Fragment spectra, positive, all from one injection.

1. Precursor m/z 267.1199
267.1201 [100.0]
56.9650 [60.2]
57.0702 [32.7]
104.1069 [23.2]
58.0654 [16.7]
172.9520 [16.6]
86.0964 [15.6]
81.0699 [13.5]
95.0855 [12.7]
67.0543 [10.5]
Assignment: Low-mass fragments fit 104.1069 C5H14NO+, 95.0855 C7H11+, 86.0964 C5H12N+, 81.0699 C6H9+, 67.0543 C5H7+, 58.0654 C3H8N+, 57.0702 C4H9+. Possible markers: 104.1069 (choline). Formula: undetermined. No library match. RT = 530 s

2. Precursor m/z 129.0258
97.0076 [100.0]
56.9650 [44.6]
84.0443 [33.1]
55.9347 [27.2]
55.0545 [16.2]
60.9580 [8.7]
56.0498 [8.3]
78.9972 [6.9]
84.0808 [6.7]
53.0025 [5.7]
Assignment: Low-mass fragments fit 84.0443 C4H6NO+, 56.0498 C3H6N+, 55.0545 C4H7+. Possible markers: 84.0443 (glutamate or glutamine fragment). Formula: undetermined. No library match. RT = 115 s

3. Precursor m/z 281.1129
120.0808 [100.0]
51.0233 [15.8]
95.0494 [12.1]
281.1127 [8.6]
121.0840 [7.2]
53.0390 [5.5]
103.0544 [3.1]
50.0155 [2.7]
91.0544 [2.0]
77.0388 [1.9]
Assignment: [M+H]+ of C13H16N2O5; best candidate, uncertain: beta-aspartyl-phenylalanine, NC(CC(=O)NC(Cc1ccccc1)C(=O)O)C(=O)O. RT = 180 s.
Peak formulas, by exact mass: 51.0233: C4H3+; 53.0390: C4H5+; 95.0494: C6H7O+ (loss of C7H10N2O4); 120.0808: C8H10N+ (loss of C5H7NO5); 281.1127: precursor
Possible structures for C13H16N2O5 [M+H]+ (probability): beta-aspartyl-phenylalanine, NC(CC(=O)NC(Cc1ccccc1)C(=O)O)C(=O)O: 50%; Asp-Phe, NC(CC(=O)O)C(=O)NC(Cc1ccccc1)C(=O)O: 6%; none of these: 44%

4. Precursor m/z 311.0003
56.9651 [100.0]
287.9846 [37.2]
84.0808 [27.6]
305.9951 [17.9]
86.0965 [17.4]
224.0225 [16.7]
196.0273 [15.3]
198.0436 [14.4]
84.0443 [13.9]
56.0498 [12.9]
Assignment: Low-mass fragments fit 86.0965 C5H12N+, 84.0808 C5H10N+, 84.0443 C4H6NO+, 56.0498 C3H6N+. Possible markers: 86.0965 (leucine or isoleucine immonium), 84.0808 (lysine or pipecolate immonium). Formula: undetermined. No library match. RT = 293 s

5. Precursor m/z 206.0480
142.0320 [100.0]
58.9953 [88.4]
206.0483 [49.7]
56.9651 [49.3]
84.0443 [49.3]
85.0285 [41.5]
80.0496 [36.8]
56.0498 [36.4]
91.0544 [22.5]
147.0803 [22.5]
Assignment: C7H12NO4S+; most likely C7H11NO4S as [M+H]+. No structure assigned. RT = 105 s.
Peak formulas, by exact mass: 56.0498: C3H6N+ (loss of C4H6O4S); 58.9953: C2H3S+ (loss of C5H9NO4); 80.0496: C5H6N+ (loss of C2H6O4S); 84.0443: C4H6NO+ (loss of C3H6O3S); 85.0285: C4H5O2+ (loss of C3H7NO2S); 91.0544: C7H7+ (loss of H5NO4S); 142.0320: C6H8NOS+ (loss of CH2O2 + H2O); 206.0483: precursor
Possible structures for C7H11NO4S [M+H]+ (probability): 4-[[(1R)-1-carboxy-2-sulfanylethyl]amino]but-2-enoic acid, O=C(O)C=CCNC(CS)C(=O)O: 17%; O=C(O)CCC1NC(C(=O)O)CS1 (in silico): 13%; 4-[(2R)-2-amino-2-carboxyethyl]sulfanylbut-2-enoic acid, NC(CSCC=CC(=O)O)C(=O)O: 4%; none of these: 66%

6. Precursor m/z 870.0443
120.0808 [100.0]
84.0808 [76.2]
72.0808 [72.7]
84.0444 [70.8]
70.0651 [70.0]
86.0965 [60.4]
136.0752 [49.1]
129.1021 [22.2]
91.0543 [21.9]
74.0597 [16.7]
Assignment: Low-mass fragments fit 129.1021 C6H13N2O+, 120.0808 C8H10N+, 91.0543 C7H7+, 86.0965 C5H12N+, 84.0808 C5H10N+, 84.0444 C4H6NO+, 74.0597 C3H8NO+, 72.0808 C4H10N+, 70.0651 C4H8N+. Possible markers: 120.0808 (phenylalanine immonium), 91.0543 (benzyl or tropylium), 86.0965 (leucine or isoleucine immonium). Formula: undetermined. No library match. RT = 570 s

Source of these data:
Sample origin: Homo sapiens
MS platform: Q Exactive
This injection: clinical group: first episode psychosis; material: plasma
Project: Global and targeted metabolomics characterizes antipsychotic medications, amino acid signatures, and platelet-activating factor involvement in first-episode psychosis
